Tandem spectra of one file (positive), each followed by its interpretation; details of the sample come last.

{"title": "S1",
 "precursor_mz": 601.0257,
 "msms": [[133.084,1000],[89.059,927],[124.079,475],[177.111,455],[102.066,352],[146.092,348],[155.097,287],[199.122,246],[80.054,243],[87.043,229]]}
By mass alone: 89.059 C4H9O2+. Retention 4.3 min.

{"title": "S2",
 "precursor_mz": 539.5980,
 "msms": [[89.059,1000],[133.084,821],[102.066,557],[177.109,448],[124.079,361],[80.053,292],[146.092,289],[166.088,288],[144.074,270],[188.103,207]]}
By mass alone: 89.059 C4H9O2+. Retention 4.3 min.

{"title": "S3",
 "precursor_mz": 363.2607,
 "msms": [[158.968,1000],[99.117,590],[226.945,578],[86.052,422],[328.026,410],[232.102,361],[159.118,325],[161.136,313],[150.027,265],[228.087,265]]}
By mass alone: 159.118 C12H15+, 99.117 C7H15+. Retention 7.8 min.

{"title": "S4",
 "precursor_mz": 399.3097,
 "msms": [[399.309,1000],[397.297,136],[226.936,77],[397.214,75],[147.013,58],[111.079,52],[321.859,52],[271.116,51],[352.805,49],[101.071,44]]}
By mass alone: 101.071 C4H9N2O+. Retention 9.8 min.

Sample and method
Source: Homo sapiens
Mass spectrometer: impact
Method: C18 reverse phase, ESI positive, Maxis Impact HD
Time: day 6
Clinical group: healthy
Extract: ethanol-water (9:1)
Material: feces
Dataset: Malawi Legume Study
